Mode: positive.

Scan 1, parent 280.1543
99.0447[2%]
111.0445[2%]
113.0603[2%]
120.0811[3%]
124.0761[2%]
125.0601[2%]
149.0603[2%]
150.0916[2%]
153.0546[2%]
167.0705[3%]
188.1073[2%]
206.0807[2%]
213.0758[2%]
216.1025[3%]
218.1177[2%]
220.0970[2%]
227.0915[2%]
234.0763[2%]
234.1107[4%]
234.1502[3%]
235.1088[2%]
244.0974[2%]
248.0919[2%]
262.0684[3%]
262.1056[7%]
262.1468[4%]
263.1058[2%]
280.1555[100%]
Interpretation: Tentative composition C15H22NO4+. Retention time: 1.1 min.
Peaks:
280.1555 C15H22NO4+ precursor
234.1502 C14H20NO2+ (CH2O2 lost)
220.0970 C12H14NO3+ (C3H8O lost)
218.1177 C13H16NO2+ (C2H6O2 lost)
216.1025 C13H14NO2+ (C2H8O2 lost)
188.1073 C12H14NO+ (C3H8O3 lost)
167.0705 C9H11O3+ (C6H11NO lost)
153.0546 C8H9O3+ (C7H13NO lost)
150.0916 C9H12NO+ (C6H10O3 lost)
149.0603 C9H9O2+ (C6H13NO2 lost)
125.0601 C7H9O2+ (C8H13NO2 lost)
124.0761 C7H10NO+ (C8H12O3 lost)
120.0811 C8H10N+ (C7H12O4 lost)
113.0603 C6H9O2+ (C9H13NO2 lost)
111.0445 C6H7O2+ (C9H15NO2 lost)
99.0447 C5H7O2+ (C10H15NO2 lost)

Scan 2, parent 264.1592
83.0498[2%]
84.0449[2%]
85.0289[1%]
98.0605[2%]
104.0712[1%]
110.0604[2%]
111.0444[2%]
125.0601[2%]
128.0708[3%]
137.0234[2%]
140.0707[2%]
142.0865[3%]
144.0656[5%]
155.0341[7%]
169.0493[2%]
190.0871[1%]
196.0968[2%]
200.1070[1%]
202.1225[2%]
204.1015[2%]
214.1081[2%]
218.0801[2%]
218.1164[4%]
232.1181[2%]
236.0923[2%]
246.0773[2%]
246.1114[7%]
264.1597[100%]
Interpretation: Composition C15H22NO3+; not identified further. Retention time: 1.2 min.
Peaks:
264.1597 C15H22NO3+ precursor
202.1225 C13H16NO+ (C2H6O2 lost)
200.1070 C13H14NO+ (C2H8O2 lost)
196.0968 C10H14NO3+ (C5H8 lost)
190.0871 C11H12NO2+ (C4H10O lost)
144.0656 C6H10NO3+ (C9H12 lost)
142.0865 C7H12NO2+ (C8H10O lost)
140.0707 C7H10NO2+ (C8H12O lost)
137.0234 C7H5O3+ (C8H17N lost)
128.0708 C6H10NO2+ (C9H12O lost)
125.0601 C7H9O2+ (C8H13NO lost)
111.0444 C6H7O2+ (C9H15NO lost)
110.0604 C6H8NO+ (C9H14O2 lost)
104.0712 C4H10NO2+ (C11H12O lost)
98.0605 C5H8NO+ (C10H14O2 lost)
85.0289 C4H5O2+ (C11H17NO lost)
84.0449 C4H6NO+ (C11H16O2 lost)
83.0498 C5H7O+ (C10H15NO2 lost)

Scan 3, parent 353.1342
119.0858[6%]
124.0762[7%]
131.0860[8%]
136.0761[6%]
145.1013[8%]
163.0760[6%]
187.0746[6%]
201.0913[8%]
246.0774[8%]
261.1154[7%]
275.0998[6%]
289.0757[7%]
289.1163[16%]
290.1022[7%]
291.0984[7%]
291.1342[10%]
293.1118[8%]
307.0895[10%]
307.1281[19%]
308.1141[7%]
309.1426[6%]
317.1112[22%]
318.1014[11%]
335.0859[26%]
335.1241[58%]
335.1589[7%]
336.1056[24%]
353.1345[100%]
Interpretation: Tentative composition C16H21N2O7+. Retention time: 1.3 min.
Peaks:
353.1345 C16H21N2O7+ precursor
335.1241 C16H19N2O6+ (H2O lost)
308.1141 C15H18NO6+ (CH3NO lost)
291.1342 C15H19N2O4+ (CH2O3 lost)
291.0984 C14H15N2O5+ (C2H6O2 lost)
289.1163 C12H19NO7+•
246.0774 C13H12NO4+ (C3H9NO3 lost)
201.0913 C13H13O2+ (C3H8N2O5 lost)
163.0760 C10H11O2+ (C6H10N2O5 lost)
136.0761 C8H10NO+
131.0860 C10H11+
124.0762 C7H10NO+
119.0858 C9H11+

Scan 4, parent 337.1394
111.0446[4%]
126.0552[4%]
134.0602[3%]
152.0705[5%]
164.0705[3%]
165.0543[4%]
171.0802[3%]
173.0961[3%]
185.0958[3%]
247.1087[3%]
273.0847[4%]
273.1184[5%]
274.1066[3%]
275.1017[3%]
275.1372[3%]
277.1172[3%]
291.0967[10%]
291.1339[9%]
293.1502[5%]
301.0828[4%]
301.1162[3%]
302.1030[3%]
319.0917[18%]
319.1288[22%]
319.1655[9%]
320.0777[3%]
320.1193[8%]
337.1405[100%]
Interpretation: Tentative composition C16H21N2O6+. Retention time: 1.1 min.
Peaks:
337.1405 C16H21N2O6+ precursor
319.1288 C16H19N2O5+ (H2O lost)
302.1030 C16H16NO5+ (H2O + NH3 lost)
293.1502 C15H21N2O4+ (CO2 lost)
247.1087 C13H15N2O3+ (C3H6O3 lost)
185.0958 C13H13O+ (C3H8N2O5 lost)
171.0802 C12H11O+ (C4H10N2O5 lost)
165.0543 C9H9O3+ (C7H12N2O3 lost)
164.0705 C9H10NO2+ (C7H11NO4 lost)
152.0705 C8H10NO2+ (C8H11NO4 lost)
134.0602 C8H8NO+
126.0552 C6H8NO2+
111.0446 C6H7O2+

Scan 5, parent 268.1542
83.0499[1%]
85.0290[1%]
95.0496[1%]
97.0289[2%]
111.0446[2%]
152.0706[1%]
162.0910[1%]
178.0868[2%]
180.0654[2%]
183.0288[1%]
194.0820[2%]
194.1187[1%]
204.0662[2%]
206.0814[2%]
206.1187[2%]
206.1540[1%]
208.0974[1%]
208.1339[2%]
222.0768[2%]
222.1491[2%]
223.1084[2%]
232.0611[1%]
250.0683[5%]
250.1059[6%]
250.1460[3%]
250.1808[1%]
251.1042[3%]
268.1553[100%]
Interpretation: C14H22NO4+; most likely C14H21NO4 as [M+H]+. No structure assigned. This scan alone may not settle the call. Retention time: 1.0 min.
Peaks:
268.1553 C14H22NO4+ precursor
222.1491 C13H20NO2+ (CH2O2 lost)
208.1339 C12H18NO2+ (C2H4O2 lost)
208.0974 C11H14NO3+ (C3H8O lost)
206.1540 C13H20NO+ (CH2O3 lost)
206.1187 C12H16NO2+ (C2H6O2 lost)
206.0814 C11H12NO3+ (C3H10O lost)
194.1187 C11H16NO2+ (C3H6O2 lost)
194.0820 C10H12NO3+ (C4H10O lost)
180.0654 C9H10NO3+ (C5H12O lost)
178.0868 C10H12NO2+ (C4H10O2 lost)
162.0910 C10H12NO+ (C4H10O3 lost)
152.0706 C8H10NO2+ (C6H12O2 lost)
111.0446 C6H7O2+ (C8H15NO2 lost)
97.0289 C5H5O2+ (C9H17NO2 lost)
95.0496 C6H7O+ (C8H15NO3 lost)
85.0290 C4H5O2+ (C10H17NO2 lost)
83.0499 C5H7O+ (C9H15NO3 lost)

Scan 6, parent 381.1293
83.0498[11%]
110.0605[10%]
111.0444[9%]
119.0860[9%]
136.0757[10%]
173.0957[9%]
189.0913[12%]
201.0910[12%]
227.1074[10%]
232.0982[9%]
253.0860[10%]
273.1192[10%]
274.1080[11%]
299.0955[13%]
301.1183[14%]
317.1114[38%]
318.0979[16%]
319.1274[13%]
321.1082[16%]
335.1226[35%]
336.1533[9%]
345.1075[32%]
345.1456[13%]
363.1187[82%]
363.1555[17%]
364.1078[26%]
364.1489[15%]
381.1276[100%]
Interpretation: Low-mass fragments fit 119.0860 C9H11+, 111.0444 C6H7O2+, 110.0605 C6H8NO+, 83.0498 C5H7O+. Retention time: 1.3 min.

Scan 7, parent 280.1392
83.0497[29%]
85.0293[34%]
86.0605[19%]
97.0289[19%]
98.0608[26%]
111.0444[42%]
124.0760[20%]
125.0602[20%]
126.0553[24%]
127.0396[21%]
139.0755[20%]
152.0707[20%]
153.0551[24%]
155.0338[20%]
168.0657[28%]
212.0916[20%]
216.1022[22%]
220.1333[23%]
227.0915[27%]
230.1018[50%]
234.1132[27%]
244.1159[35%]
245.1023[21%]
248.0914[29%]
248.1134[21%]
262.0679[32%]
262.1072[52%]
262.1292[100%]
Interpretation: Tentative composition C11H22NO7+. Retention time: 0.9 min.
Peaks:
262.1292 C11H20NO6+ (H2O lost)
248.1134 C10H18NO6+ (CH4O lost)
245.1023 C11H17O6+ (H2O + NH3 lost)
227.0915 C11H15O5+ (2 H2O + NH3 lost)
212.0916 C10H14NO4+ (CH8O3 lost)
168.0657 C8H10NO3+ (C3H12O4 lost)
153.0551 C8H9O3+ (C3H13NO4 lost)
152.0707 C8H10NO2+ (C3H12O5 lost)
139.0755 C8H11O2+ (C3H11NO5 lost)
127.0396 C6H7O3+ (C5H15NO4 lost)
126.0553 C6H8NO2+ (C5H14O5 lost)
125.0602 C7H9O2+ (C4H13NO5 lost)
124.0760 C7H10NO+ (C4H12O6 lost)
111.0444 C6H7O2+ (C5H15NO5 lost)
98.0608 C5H8NO+ (C6H14O6 lost)
97.0289 C5H5O2+ (C6H17NO5 lost)
86.0605 C4H8NO+ (C7H14O6 lost)
85.0293 C4H5O2+ (C7H17NO5 lost)
83.0497 C5H7O+ (C6H15NO6 lost)
Candidates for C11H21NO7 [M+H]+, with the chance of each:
COC1OC(C)C(NC(=O)C(O)CCO)C(O)C1O (19%)
COC1C(O)OC(C)C(NC(=O)C(O)CCO)C1O (4%)
CC(C)(C)OC(=O)NC1C(O)OC(CO)C(O)C1O (3%)
none of these (74%)

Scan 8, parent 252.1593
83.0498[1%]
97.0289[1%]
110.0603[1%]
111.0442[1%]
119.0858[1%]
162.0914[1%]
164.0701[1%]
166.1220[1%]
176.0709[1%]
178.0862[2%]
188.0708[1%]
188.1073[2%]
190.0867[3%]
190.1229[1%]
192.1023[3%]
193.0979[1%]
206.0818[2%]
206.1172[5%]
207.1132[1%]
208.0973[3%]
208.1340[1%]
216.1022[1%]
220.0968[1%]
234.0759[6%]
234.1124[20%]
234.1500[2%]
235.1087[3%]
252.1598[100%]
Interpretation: Tentative composition C14H22NO3+. Retention time: 1.4 min.

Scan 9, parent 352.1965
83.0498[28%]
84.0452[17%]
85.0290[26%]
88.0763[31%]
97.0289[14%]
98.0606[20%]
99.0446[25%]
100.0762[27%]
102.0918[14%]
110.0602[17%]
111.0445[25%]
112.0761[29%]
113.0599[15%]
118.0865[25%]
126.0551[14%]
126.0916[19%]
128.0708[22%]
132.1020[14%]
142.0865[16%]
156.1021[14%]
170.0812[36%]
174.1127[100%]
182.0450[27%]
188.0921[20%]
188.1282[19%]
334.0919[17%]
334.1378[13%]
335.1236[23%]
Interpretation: Formula candidates: C15H30NO8+, score 0.84. Assuming C15H30NO8+: fragment formulas: 188.1282 C9H18NO3+, 188.0921 C8H14NO4+, 182.0450 C8H8NO4+, 174.1127 C8H16NO3+, 170.0812 C8H12NO3+, 156.1021 C8H14NO2+, 113.0599 C6H9O2+, 111.0445 C6H7O2+, 99.0446 C5H7O2+, 97.0289 C5H5O2+, 85.0290 C4H5O2+, 83.0498 C5H7O+. Retention time: 0.9 min.

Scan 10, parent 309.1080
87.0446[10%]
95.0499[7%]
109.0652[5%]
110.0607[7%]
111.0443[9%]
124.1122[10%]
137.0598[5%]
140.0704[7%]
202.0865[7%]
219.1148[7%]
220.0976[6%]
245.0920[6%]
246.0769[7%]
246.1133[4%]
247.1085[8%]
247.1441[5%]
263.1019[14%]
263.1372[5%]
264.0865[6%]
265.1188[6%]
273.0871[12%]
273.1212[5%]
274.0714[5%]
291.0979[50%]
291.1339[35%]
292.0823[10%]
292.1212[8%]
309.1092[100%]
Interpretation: C14H17N2O6+; most likely C14H16N2O6 as [M+H]+. No structure assigned. Retention time: 1.1 min.
Peaks:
309.1092 C14H17N2O6+ precursor
292.0823 C14H14NO6+ (NH3 lost)
291.0979 C14H15N2O5+ (H2O lost)
274.0714 C14H12NO5+ (H2O + NH3 lost)
273.0871 C14H13N2O4+ (2 H2O lost)
265.1188 C13H17N2O4+ (CO2 lost)
247.1085 C13H15N2O3+ (CH2O3 lost)
246.0769 C13H12NO4+ (CH5NO2 lost)
245.0920 C13H13N2O3+ (CH2O2 + H2O lost)
220.0976 C12H14NO3+ (C2H3NO3 lost)
202.0865 C12H12NO2+ (C2H5NO4 lost)
140.0704 C7H10NO2+ (C7H7NO4 lost)
137.0598 C8H9O2+ (C6H8N2O4 lost)
124.1122 C8H14N+ (C6H3NO6 lost)
111.0443 C6H7O2+ (C8H10N2O4 lost)
110.0607 C6H8NO+ (C8H9NO5 lost)
109.0652 C7H9O+
95.0499 C6H7O+
87.0446 C4H7O2+
Candidates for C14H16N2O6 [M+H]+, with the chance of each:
Indicaxanthin, O=C([O-])C1=CC(=CC=[N+]2CCCC2C(=O)O)CC(C(=O)O)N1 (10%)
none of these (90%)

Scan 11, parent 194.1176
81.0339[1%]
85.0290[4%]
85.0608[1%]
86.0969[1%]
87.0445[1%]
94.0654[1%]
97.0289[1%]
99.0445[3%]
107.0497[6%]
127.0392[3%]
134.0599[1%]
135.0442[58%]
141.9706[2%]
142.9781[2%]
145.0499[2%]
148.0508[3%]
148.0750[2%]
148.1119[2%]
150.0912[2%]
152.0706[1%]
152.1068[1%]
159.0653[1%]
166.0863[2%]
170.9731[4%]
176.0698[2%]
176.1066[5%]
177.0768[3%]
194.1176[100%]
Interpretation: Composition C11H16NO2+; not identified further. This scan alone may not settle the call. Retention time: 0.9 min.
Peaks:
194.1176 C11H16NO2+ precursor
135.0442 C8H7O2+ (C3H9N lost)
107.0497 C7H7O+ (C4H9NO lost)
99.0445 C5H7O2+ (C6H9N lost)
85.0290 C4H5O2+ (C7H11N lost)

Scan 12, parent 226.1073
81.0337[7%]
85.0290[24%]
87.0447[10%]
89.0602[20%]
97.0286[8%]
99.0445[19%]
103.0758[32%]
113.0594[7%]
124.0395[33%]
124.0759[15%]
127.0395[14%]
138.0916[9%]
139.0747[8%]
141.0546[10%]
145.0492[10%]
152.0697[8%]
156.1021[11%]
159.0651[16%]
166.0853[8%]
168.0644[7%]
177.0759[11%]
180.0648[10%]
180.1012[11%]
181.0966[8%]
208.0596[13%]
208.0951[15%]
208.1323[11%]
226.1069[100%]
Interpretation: Formula candidates: C11H16NO4+, score 0.86. The first would be C11H15NO4 as [M+H]+. Assuming C11H16NO4+: main product ions: 159.0651 C7H11O4+, 156.1021 C8H14NO2+, 145.0492 C6H9O4+, 141.0546 C7H9O3+, 138.0916 C8H12NO+, 127.0395 C6H7O3+, 124.0759 C7H10NO+, 124.0395 C6H6NO2+, 113.0594 C6H9O2+, 103.0758 C5H11O2+, 99.0445 C5H7O2+, 97.0286 C5H5O2+, 89.0602 C4H9O2+, 87.0447 C4H7O2+, 85.0290 C4H5O2+, 81.0337 C5H5O+. Retention time: 1.0 min.

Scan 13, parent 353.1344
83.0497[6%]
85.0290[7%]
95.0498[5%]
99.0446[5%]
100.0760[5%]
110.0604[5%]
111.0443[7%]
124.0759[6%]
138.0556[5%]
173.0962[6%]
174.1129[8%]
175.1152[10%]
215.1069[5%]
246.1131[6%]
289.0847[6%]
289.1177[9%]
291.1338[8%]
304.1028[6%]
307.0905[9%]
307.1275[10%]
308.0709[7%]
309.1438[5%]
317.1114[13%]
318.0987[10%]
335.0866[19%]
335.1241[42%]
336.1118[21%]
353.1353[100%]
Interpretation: Tentative composition C16H21N2O7+. Retention time: 0.9 min.
Peaks:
353.1353 C16H21N2O7+ precursor
335.1241 C16H19N2O6+ (H2O lost)
318.0987 C16H16NO6+ (H2O + NH3 lost)
289.1177 C12H19NO7+•
246.1131 C14H16NO3+ (C2H5NO4 lost)
215.1069 C14H15O2+ (C2H6N2O5 lost)
174.1129 C8H16NO3+ (C8H5NO4 lost)
138.0556 C7H8NO2+
124.0759 C7H10NO+
111.0443 C6H7O2+
110.0604 C6H8NO+
100.0760 C5H10NO+
99.0446 C5H7O2+
95.0498 C6H7O+
85.0290 C4H5O2+
83.0497 C5H7O+

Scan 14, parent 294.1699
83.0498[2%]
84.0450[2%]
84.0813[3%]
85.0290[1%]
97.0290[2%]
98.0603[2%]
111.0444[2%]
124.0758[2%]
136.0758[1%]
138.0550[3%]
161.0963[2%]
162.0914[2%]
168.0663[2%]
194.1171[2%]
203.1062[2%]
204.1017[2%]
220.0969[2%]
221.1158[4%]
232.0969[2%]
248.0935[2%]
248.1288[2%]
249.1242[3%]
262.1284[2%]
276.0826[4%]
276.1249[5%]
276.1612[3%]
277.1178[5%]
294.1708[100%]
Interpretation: Tentative composition C16H24NO4+. Retention time: 1.2 min.
Peaks:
294.1708 C16H24NO4+ precursor
276.1612 C16H22NO3+ (H2O lost)
248.1288 C14H18NO3+ (C2H6O lost)
232.0969 C13H14NO3+ (C3H10O lost)
220.0969 C12H14NO3+ (C4H10O lost)
204.1017 C12H14NO2+ (C4H10O2 lost)
168.0663 C8H10NO3+ (C8H14O lost)
162.0914 C10H12NO+ (C6H12O3 lost)
161.0963 C11H13O+ (C5H11NO3 lost)
138.0550 C7H8NO2+ (C9H16O2 lost)
136.0758 C8H10NO+ (C8H14O3 lost)
124.0758 C7H10NO+ (C9H14O3 lost)
111.0444 C6H7O2+ (C10H17NO2 lost)
98.0603 C5H8NO+ (C11H16O3 lost)
97.0290 C5H5O2+ (C11H19NO2 lost)
85.0290 C4H5O2+
84.0813 C5H10N+
84.0450 C4H6NO+
83.0498 C5H7O+

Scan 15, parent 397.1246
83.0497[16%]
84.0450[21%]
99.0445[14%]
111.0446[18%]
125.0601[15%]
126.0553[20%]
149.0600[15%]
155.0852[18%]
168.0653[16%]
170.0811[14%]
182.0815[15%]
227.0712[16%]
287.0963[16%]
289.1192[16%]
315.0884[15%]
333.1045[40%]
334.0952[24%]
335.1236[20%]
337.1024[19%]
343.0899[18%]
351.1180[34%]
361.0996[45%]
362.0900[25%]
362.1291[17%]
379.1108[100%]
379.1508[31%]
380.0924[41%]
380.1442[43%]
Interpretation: Losses from the precursor: H2O + NH3 to 362.0900. Low-mass fragments fit 126.0553 C6H8NO2+, 125.0601 C7H9O2+, 111.0446 C6H7O2+, 99.0445 C5H7O2+, 84.0450 C4H6NO+, 83.0497 C5H7O+. Retention time: 1.0 min.

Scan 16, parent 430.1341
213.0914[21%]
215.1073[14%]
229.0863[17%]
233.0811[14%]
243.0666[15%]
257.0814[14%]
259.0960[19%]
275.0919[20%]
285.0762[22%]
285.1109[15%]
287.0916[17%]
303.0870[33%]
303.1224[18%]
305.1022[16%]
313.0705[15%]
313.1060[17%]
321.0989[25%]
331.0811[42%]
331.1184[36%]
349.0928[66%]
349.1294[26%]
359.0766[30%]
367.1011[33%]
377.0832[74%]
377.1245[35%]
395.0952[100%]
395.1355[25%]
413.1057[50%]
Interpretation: C18H24NO11+; most likely C18H20O11 as [M+NH4]+. No structure assigned. Retention time: 1.1 min.

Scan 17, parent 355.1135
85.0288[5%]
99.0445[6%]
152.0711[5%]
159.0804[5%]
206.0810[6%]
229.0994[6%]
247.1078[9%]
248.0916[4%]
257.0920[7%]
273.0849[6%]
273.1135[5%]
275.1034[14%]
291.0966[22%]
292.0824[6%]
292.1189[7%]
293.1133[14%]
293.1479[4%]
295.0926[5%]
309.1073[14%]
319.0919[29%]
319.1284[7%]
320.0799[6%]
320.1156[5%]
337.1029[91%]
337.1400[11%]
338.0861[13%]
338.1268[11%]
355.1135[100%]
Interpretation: C15H19N2O8+; most likely C15H18N2O8 as [M+H]+. No structure assigned. Retention time: 0.9 min.

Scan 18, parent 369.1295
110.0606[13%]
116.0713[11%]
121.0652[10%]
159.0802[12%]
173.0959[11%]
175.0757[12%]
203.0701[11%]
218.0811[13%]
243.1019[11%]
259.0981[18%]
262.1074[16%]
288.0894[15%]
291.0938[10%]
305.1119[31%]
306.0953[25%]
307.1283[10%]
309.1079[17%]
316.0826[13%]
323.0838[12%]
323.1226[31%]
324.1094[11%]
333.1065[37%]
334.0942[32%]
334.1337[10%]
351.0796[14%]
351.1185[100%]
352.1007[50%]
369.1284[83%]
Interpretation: Tentative composition C16H21N2O8+. This scan alone may not settle the call. Retention time: 1.1 min.

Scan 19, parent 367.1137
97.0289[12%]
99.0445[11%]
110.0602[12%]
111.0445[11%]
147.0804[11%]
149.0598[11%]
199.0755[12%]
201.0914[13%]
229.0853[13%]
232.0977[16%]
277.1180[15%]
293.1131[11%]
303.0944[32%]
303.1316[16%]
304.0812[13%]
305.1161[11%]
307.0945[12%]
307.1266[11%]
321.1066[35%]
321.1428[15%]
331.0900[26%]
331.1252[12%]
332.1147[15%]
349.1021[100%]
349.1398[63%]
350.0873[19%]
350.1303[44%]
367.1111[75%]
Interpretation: Losses from the precursor: C2H4O2 to 307.0945. Low-mass fragments fit 111.0445 C6H7O2+, 110.0602 C6H8NO+, 99.0445 C5H7O2+, 97.0289 C5H5O2+. Retention time: 1.2 min.

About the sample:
Source given for the study: environmental samples
Mass spectrometer: Q Exactive
Study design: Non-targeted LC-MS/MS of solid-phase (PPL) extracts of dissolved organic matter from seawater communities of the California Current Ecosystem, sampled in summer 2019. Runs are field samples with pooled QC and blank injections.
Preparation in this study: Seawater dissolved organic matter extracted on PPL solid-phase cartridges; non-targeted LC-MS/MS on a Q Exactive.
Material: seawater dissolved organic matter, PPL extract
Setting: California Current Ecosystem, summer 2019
Extract: PPL solid-phase extraction
Study: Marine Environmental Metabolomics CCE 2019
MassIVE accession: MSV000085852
